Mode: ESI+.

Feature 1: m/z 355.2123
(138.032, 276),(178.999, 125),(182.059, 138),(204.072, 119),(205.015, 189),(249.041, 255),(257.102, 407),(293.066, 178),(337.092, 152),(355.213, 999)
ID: No confident formula. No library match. Elutes at 423 s.

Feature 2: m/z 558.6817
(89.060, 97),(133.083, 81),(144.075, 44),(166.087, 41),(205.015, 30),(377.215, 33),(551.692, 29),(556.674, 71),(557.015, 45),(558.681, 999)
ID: Fragments with one fitting formula: 89.060 C4H9O2+. Commonly read as 89.060 (polyethylene glycol unit), though other structures fit. No confident formula. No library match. Elutes at 436 s.

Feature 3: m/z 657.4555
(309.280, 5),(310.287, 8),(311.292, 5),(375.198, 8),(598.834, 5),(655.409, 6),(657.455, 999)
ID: Tentative composition C34H66NaO10+. This scan alone may not settle the call. Elutes at 448 s.

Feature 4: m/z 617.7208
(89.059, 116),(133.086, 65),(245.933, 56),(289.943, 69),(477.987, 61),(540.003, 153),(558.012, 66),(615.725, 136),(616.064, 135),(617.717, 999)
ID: Reads as inorganic or metal-containing ion. This scan alone may not settle the call. Elutes at 432 s.

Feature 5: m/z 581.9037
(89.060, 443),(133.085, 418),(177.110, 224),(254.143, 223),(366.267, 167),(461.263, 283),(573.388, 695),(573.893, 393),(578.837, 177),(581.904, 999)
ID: Fragments with one fitting formula: 89.060 C4H9O2+. Commonly read as 89.060 (polyethylene glycol unit), though other structures fit. No confident formula. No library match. Elutes at 447 s.

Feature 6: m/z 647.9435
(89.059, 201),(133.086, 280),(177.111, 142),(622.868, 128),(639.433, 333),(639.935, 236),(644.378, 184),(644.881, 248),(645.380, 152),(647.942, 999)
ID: Fragments with one fitting formula: 133.086 C6H13O3+, 89.059 C4H9O2+. Commonly read as 133.086 (polyethylene glycol unit), 89.059 (polyethylene glycol unit), though other structures fit. No confident formula. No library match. Elutes at 444 s.

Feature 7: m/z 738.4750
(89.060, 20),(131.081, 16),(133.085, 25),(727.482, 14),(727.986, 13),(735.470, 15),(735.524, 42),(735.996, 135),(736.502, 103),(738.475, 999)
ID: Fragments with one fitting formula: 131.081 C5H11N2O2+, 89.060 C4H9O2+. No confident formula. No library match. Elutes at 440 s.

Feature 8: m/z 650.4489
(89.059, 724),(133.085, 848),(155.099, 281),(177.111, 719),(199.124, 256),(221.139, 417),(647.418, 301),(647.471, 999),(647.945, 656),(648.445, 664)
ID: Fragments with one fitting formula: 89.059 C4H9O2+. Commonly read as 89.059 (polyethylene glycol unit), though other structures fit. No confident formula. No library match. Elutes at 442 s.

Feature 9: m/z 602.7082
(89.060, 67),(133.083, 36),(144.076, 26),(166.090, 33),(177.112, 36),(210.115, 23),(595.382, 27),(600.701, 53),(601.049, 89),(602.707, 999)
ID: Fragments with one fitting formula: 144.076 C5H10N3O2+, 89.060 C4H9O2+. Commonly read as 89.060 (polyethylene glycol unit), though other structures fit. No confident formula. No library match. Elutes at 433 s.

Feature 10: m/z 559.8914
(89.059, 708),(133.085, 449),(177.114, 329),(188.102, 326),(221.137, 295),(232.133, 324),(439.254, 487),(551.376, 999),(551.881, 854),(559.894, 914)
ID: Fragments with one fitting formula: 89.059 C4H9O2+. Commonly read as 89.059 (polyethylene glycol unit), though other structures fit. No confident formula. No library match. Elutes at 449 s.

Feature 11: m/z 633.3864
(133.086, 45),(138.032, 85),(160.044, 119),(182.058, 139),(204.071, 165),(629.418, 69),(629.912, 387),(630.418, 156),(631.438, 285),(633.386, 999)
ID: Fragments with one fitting formula: 133.086 C6H13O3+. No confident formula. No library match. Elutes at 445 s.

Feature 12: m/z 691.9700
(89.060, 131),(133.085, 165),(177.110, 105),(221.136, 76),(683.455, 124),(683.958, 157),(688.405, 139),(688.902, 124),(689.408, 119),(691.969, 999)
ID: Fragments with one fitting formula: 89.060 C4H9O2+. Commonly read as 89.060 (polyethylene glycol unit), though other structures fit. No confident formula. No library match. Elutes at 442 s.

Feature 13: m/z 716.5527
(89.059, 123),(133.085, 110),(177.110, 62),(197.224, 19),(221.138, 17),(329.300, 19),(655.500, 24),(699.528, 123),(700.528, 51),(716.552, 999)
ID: Tentative composition C36H78NO12+. This scan alone may not settle the call. Elutes at 421 s.

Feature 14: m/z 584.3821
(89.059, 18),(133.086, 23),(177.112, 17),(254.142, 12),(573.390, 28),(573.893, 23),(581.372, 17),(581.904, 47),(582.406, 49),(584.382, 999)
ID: Fragments with one fitting formula: 133.086 C6H13O3+, 89.059 C4H9O2+. Commonly read as 133.086 (polyethylene glycol unit), 89.059 (polyethylene glycol unit), though other structures fit. No confident formula. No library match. Elutes at 447 s.

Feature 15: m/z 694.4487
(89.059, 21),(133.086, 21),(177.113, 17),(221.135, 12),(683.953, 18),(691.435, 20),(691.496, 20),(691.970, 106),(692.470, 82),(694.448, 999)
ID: Fragments with one fitting formula: 133.086 C6H13O3+, 89.059 C4H9O2+. Commonly read as 133.086 (polyethylene glycol unit), 89.059 (polyethylene glycol unit), though other structures fit. No confident formula. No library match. Elutes at 442 s.

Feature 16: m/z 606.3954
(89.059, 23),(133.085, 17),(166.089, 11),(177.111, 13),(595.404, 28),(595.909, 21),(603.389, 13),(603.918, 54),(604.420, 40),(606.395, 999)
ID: Fragments with one fitting formula: 89.059 C4H9O2+. Commonly read as 89.059 (polyethylene glycol unit), though other structures fit. No confident formula. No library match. Elutes at 447 s.

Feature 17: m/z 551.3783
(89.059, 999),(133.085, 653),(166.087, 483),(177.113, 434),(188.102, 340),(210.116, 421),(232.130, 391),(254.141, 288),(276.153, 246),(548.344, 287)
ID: Fragments with one fitting formula: 89.059 C4H9O2+. Commonly read as 89.059 (polyethylene glycol unit), though other structures fit. No confident formula. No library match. Elutes at 448 s.

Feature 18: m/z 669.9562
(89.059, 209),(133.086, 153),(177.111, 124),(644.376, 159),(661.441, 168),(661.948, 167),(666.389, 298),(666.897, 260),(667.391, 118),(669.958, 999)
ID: Fragments with one fitting formula: 133.086 C6H13O3+, 89.059 C4H9O2+. Commonly read as 133.086 (polyethylene glycol unit), 89.059 (polyethylene glycol unit), though other structures fit. No confident formula. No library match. Elutes at 443 s.

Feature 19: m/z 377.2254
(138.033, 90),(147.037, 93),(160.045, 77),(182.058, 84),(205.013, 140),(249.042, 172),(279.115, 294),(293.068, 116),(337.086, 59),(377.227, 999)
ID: No confident formula. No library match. Elutes at 422 s.

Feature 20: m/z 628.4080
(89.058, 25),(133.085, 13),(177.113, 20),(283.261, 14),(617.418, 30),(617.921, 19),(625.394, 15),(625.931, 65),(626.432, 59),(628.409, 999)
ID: Tentative composition C30H62NO10S+. This scan alone may not settle the call. Elutes at 446 s.

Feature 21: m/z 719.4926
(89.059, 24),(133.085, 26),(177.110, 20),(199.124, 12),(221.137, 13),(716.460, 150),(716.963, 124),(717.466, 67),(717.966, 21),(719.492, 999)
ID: Tentative composition C36H72NaO12+. Elutes at 439 s.

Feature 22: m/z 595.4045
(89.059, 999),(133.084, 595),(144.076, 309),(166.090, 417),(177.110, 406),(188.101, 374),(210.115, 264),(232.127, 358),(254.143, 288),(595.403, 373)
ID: Fragments with one fitting formula: 144.076 C5H10N3O2+, 89.059 C4H9O2+. Commonly read as 89.059 (polyethylene glycol unit), though other structures fit. No confident formula. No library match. Elutes at 446 s.

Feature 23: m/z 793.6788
(114.054, 129) (C5H8NO2+),(131.080, 521) (C5H11N2O2+),(397.342, 999) (C23H45N2O3+),(398.345, 308),(424.304, 85) (C24H42NO5+),(424.805, 48)
ID: Tentative composition C46H89N4O6+. This ion alone may not settle the call. Elutes at 441 s.

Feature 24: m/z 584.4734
(85.101, 50) (C6H13+),(89.059, 216) (C4H9O2+),(133.085, 176) (C6H13O3+),(177.111, 101) (C8H17O4+),(285.280, 53),(371.227, 52) (C16H35O9+),(523.422, 90) (C28H59O8+ (C2H7NO lost)),(567.447, 573) (C30H63O9+ (NH3 lost)),(568.450, 175),(584.473, 999) (C30H66NO9+ precursor)
ID: [M+NH4]+ of C30H62O9; a weak lead is CCCCCCCCCCCCCCOCCOCCOCCOCCOCCOCCOCCOCCO or something close to it. Class: Organooxygen compounds. Elutes at 425 s.
Ranked candidates for C30H62O9 [M+NH4]+: 0.51 CCCCCCCCCCCCCCOCCOCCOCCOCCOCCOCCOCCOCCO; 0.49 none of these

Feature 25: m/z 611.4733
(85.101, 129) (C6H13+),(89.060, 634) (C4H9O2+),(133.085, 730) (C6H13O3+),(177.112, 468) (C8H17O4+),(221.136, 181),(265.163, 102) (C12H25O6+),(285.276, 248),(329.303, 190) (C20H41O3+),(415.254, 220) (C18H39O10+ (C14H28 lost)),(611.473, 999) (C32H67O10+ precursor)
ID: [M+H]+ of C32H66O10; probably CCCCCCCCCCCCCCOCCOCCOCCOCCOCCOCCOCCOCCOCCO or a near isomer. Class: Organooxygen compounds. Elutes at 423 s.
Ranked candidates for C32H66O10 [M+H]+: 0.72 CCCCCCCCCCCCCCOCCOCCOCCOCCOCCOCCOCCOCCOCCO; 0.28 none of these

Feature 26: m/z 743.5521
(89.059, 299) (C4H9O2+),(133.085, 388) (C6H13O3+),(177.112, 300) (C8H17O4+),(221.137, 104) (C10H21O5+),(265.163, 98),(285.279, 222) (C18H37O2+),(309.189, 80),(329.305, 99) (C20H41O3+),(547.330, 92) (C24H51O13+ (C14H28 lost)),(743.553, 999) (C38H79O13+ precursor)
ID: Likely formula C38H78O13 ([M+H]+, ion C38H79O13+). Class: Organooxygen compounds. Elutes at 420 s.
Ranked candidates for C38H78O13 [M+H]+: 0.46 CCCCCCCCCCCCCCOCCOCCOCCOCCOCCOCCOCCOCCOCCOCCOCCOCCO; 0.54 none of these

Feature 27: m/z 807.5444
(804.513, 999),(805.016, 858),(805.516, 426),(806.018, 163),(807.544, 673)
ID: Tentative composition C40H80NaO14+. This ion alone may not settle the call. Elutes at 436 s.

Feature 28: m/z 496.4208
(85.101, 67) (C6H13+),(89.059, 239),(133.085, 190),(177.111, 122),(283.174, 140) (C12H27O7+),(285.280, 83),(450.278, 55),(479.394, 999) (C26H55O7+ (NH3 lost)),(480.396, 288),(496.420, 392) (C26H58NO7+ precursor)
ID: [M+NH4]+ of C26H54O7; a weak lead is 3,6,9,12,15,18-Hexaoxadotriacontan-1-ol, CCCCCCCCCCCCCCOCCOCCOCCOCCOCCOCCO or something close to it. Class: Organooxygen compounds. Elutes at 427 s.
Ranked candidates for C26H54O7 [M+NH4]+: 0.67 3,6,9,12,15,18-Hexaoxadotriacontan-1-ol, CCCCCCCCCCCCCCOCCOCCOCCOCCOCCOCCO; 0.33 none of these

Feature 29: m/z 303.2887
(85.101, 201) (C6H13+),(89.060, 695),(99.116, 109) (C7H15+),(107.069, 999) (C4H11O3+ (C14H28 lost)),(111.118, 45),(141.165, 105)
ID: Tentative composition C18H39O3+. This scan alone may not settle the call. Elutes at 432 s.
Ranked candidates for C18H38O3 [M+H]+: 0.10 2-(2-tetradecoxyethoxy)ethanol, CCCCCCCCCCCCCCOCCOCCO; 0.06 2-methoxy-3-tetradecoxypropan-1-ol, CCCCCCCCCCCCCCOCC(CO)OC; 0.05 2-(2-tetradecan-4-yloxyethoxy)ethanol, CCCCCCCCCCC(CCC)OCCOCCO; 0.03 2-(2-tetradecan-7-yloxyethoxy)ethanol, CCCCCCCC(CCCCCC)OCCOCCO; 0.03 2-[2-(8-ethyldodecan-6-yloxy)ethoxy]ethanol, CCCCCC(CC(CC)CCCC)OCCOCCO; 0.73 none of these

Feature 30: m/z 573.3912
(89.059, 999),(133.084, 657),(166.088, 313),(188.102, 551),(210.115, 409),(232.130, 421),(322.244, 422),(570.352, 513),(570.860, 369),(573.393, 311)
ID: Fragments with one fitting formula: 89.059 C4H9O2+. Commonly read as 89.059 (polyethylene glycol unit), though other structures fit. No confident formula. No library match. Elutes at 448 s.

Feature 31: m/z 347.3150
(85.101, 106) (C6H13+),(89.059, 805),(99.115, 58),(107.069, 93) (C4H11O3+),(133.085, 331),(141.164, 47) (C10H21+),(151.095, 999) (C6H15O4+ (C14H28 lost)),(152.098, 84),(347.316, 160) (C20H43O4+ precursor)
ID: Likely formula C20H42O4 ([M+H]+, ion C20H43O4+). This scan alone may not settle the call. Elutes at 431 s.
Ranked candidates for C20H42O4 [M+H]+: 0.34 2-[2-(2-tetradecoxyethoxy)ethoxy]ethanol, CCCCCCCCCCCCCCOCCOCCOCCO; 0.03 2-[2-(2-tetradecan-5-yloxyethoxy)ethoxy]ethanol, CCCCCCCCCC(CCCC)OCCOCCOCCO; 0.63 none of these

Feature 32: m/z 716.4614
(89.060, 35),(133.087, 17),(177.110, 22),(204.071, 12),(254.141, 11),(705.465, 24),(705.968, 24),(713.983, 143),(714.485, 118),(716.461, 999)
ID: Tentative composition C34H70NO12S+. This scan alone may not settle the call. Elutes at 441 s.

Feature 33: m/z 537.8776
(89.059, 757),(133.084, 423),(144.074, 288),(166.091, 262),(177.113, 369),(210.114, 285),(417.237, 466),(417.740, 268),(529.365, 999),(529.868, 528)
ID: Fragments with one fitting formula: 89.059 C4H9O2+. Commonly read as 89.059 (polyethylene glycol unit), though other structures fit. No confident formula. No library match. Elutes at 449 s.

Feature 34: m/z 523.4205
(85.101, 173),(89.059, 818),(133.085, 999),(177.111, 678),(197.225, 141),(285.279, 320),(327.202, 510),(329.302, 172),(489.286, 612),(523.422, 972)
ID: Tentative composition C28H59O8+. This scan alone may not settle the call. Elutes at 427 s.
